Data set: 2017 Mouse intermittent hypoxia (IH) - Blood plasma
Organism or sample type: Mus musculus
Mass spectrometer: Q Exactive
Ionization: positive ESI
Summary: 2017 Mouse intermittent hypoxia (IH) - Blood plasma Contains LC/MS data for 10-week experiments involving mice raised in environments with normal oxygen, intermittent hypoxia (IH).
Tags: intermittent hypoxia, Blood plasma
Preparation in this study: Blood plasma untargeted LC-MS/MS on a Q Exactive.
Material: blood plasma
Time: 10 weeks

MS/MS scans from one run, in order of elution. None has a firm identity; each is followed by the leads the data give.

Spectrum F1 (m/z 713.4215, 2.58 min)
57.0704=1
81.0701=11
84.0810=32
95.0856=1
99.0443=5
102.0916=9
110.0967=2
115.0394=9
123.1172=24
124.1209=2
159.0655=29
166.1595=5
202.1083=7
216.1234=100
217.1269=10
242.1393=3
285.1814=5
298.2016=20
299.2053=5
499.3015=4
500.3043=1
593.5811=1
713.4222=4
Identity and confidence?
Ion formula probably C36H61N2O12+.
Peak formulas, by exact mass: 81.0701: C6H9+ | 84.0810: C5H10N+ | 99.0443: C5H7O2+ | 102.0916: C5H12NO+ | 115.0394: C5H7O3+ | 123.1172: C9H15+ | 159.0655: C7H11O4+ | 166.1595: C11H20N+ | 202.1083: C9H16NO4+ | 216.1234: C10H18NO4+ | 285.1814: C14H25N2O4+ | 298.2016: C16H28NO4+ | 499.3015: C25H43N2O8+ | 713.4222: precursor

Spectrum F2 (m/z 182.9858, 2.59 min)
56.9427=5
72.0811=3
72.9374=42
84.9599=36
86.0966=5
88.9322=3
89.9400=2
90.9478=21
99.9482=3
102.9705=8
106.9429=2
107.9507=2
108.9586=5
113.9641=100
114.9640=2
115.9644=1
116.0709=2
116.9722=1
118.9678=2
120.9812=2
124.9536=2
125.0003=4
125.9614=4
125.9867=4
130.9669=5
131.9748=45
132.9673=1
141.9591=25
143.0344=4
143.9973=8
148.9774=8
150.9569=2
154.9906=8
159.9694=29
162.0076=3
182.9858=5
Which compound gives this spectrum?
Reads as inorganic or metal-containing ion.

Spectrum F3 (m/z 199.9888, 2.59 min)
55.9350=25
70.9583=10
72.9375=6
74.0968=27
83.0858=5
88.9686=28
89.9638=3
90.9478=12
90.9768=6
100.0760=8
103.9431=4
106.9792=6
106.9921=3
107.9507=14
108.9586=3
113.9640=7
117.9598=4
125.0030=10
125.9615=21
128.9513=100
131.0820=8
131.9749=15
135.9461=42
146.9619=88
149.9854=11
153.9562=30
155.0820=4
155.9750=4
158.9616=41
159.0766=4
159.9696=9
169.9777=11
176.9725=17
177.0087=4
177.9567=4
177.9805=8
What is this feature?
Reads as inorganic or metal-containing ion.

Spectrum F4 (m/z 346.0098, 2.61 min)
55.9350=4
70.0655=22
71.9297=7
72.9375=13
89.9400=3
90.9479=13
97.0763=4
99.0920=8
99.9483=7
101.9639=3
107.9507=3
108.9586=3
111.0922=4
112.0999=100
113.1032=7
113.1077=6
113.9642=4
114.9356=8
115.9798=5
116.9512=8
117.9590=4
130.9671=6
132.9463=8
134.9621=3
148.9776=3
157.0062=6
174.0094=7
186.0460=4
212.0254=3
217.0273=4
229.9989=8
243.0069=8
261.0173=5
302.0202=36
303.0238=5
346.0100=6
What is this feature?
Probably not a sample metabolite as such: iron adduct ion, FeC10H14N2O8+.

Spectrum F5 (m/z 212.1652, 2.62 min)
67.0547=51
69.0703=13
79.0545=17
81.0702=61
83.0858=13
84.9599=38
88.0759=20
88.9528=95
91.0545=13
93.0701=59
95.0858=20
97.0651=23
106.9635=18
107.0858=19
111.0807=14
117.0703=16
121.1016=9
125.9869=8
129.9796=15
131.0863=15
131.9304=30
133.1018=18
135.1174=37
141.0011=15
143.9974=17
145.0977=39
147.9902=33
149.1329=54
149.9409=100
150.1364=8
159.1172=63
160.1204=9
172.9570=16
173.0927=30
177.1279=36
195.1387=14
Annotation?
Ion formula probably C12H22NO2+. The call may need more than this one scan.
Peak formulas, by exact mass: 67.0547: C5H7+ | 69.0703: C5H9+ | 79.0545: C6H7+ | 81.0702: C6H9+ | 83.0858: C6H11+ | 91.0545: C7H7+ | 93.0701: C7H9+ | 95.0858: C7H11+ | 97.0651: C6H9O+ | 107.0858: C8H11+ | 111.0807: C7H11O+ | 117.0703: C9H9+ (C3H13NO2 lost) | 121.1016: C9H13+ (C3H9NO2 lost) | 131.0863: C10H11+ (C2H11NO2 lost) | 133.1018: C10H13+ (C2H9NO2 lost) | 135.1174: C10H15+ (C2H7NO2 lost) | 149.1329: C11H17+ (CH5NO2 lost) | 159.1172: C12H15+ (2 H2O + NH3 lost) | 177.1279: C12H17O+ (H2O + NH3 lost) | 195.1387: C12H19O2+ (NH3 lost)

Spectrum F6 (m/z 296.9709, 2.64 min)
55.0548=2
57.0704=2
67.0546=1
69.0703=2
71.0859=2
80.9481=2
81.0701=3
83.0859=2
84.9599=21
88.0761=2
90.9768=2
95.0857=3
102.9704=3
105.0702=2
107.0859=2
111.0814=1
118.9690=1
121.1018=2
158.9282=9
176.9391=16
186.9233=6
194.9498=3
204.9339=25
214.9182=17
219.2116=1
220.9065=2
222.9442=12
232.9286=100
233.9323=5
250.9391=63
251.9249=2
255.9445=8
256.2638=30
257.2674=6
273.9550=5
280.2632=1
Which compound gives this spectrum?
Reads as inorganic or metal-containing ion.

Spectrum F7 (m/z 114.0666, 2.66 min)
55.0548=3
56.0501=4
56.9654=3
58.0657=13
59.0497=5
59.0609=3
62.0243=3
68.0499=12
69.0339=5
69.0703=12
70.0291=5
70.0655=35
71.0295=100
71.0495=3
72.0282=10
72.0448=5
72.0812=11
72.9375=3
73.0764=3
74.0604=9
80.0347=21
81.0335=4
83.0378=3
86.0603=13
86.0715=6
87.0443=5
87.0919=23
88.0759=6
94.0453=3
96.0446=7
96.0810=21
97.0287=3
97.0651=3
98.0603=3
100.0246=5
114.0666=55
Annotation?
Ion formula probably C4H8N3O+. The call may need more than this one scan.

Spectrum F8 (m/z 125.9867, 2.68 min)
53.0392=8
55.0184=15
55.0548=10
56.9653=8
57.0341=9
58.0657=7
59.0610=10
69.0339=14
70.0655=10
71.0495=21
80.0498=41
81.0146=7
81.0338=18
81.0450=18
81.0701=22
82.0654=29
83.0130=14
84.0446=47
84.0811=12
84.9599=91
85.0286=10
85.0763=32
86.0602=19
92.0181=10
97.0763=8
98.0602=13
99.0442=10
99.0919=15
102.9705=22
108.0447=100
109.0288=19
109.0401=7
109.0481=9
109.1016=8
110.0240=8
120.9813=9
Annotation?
No formula scored well. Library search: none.
